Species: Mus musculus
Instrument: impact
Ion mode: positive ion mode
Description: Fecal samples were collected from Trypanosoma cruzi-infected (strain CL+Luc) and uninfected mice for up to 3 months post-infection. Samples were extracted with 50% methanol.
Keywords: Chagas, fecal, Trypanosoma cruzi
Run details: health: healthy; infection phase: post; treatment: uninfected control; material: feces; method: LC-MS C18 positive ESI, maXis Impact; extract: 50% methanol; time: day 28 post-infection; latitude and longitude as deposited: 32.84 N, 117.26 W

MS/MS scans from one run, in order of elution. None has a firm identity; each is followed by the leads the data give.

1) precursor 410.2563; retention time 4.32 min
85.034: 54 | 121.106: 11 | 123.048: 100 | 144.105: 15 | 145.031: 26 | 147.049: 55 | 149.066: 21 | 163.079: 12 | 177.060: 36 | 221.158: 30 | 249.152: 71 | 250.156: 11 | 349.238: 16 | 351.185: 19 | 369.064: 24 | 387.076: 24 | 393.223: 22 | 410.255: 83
Best ion formula, uncertain: C22H36NO6+. Much of the strong signal is not assigned to this ion.

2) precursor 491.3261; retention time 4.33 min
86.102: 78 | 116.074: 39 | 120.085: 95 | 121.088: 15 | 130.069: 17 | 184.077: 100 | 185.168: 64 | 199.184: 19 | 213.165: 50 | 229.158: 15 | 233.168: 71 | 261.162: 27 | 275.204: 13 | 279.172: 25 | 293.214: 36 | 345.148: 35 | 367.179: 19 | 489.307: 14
C26H43N4O5+; most likely C26H42N4O5 as [M+H]+. No structure assigned.

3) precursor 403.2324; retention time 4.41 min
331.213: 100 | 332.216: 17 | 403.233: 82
C18H36NaO8+; most likely C18H36O8 as [M+Na]+. No structure assigned.
Ranked candidates for C18H36O8 [M+Na]+: CC(O)COC(C)COC(C)COC(C)COC(C)COCCC(=O)O (0.30); CCC(C)COCCOCCOCCOCCOCCOCCC(=O)O (0.12); CC(O)COC(C)COC(C)COC(C)COC(C)COC(C)C(=O)O (in silico) (0.03); none of these (0.55)

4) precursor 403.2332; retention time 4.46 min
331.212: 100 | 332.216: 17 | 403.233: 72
C18H36NaO8+; most likely C18H36O8 as [M+Na]+. No structure assigned.
Ranked candidates for C18H36O8 [M+Na]+: CC(O)COC(C)COC(C)COC(C)COC(C)COCCC(=O)O (0.30); CCC(C)COCCOCCOCCOCCOCCOCCC(=O)O (0.12); CC(O)COC(C)COC(C)COC(C)COC(C)COC(C)C(=O)O (in silico) (0.03); none of these (0.55)

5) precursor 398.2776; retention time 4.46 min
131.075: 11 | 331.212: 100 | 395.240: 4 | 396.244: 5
C18H40NO8+; most likely C18H36O8 as [M+NH4]+. No structure assigned. This ion alone may not settle the call.
Annotated peaks: 331.212 C17H31O6+ loss of CH9NO2

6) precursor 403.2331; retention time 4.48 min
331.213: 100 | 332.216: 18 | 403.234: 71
C18H36NaO8+; most likely C18H36O8 as [M+Na]+. No structure assigned.
Ranked candidates for C18H36O8 [M+Na]+: CC(O)COC(C)COC(C)COC(C)COC(C)COCCC(=O)O (0.30); CCC(C)COCCOCCOCCOCCOCCOCCC(=O)O (0.12); CC(O)COC(C)COC(C)COC(C)COC(C)COC(C)C(=O)O (in silico) (0.03); none of these (0.55)

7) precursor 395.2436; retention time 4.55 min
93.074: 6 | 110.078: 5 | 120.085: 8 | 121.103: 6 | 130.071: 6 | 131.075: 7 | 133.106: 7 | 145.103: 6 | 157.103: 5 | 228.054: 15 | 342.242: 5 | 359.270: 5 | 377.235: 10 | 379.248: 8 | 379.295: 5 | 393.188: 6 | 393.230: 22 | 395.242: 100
Best ion formula, uncertain: C20H36NaO6+. This scan alone may not settle the call.

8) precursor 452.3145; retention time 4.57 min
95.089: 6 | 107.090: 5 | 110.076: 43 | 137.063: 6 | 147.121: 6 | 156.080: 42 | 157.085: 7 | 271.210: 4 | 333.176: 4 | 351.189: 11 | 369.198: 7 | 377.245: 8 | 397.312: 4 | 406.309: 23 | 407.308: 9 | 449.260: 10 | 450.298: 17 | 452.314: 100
Best ion formula, uncertain: C24H42N3O5+.
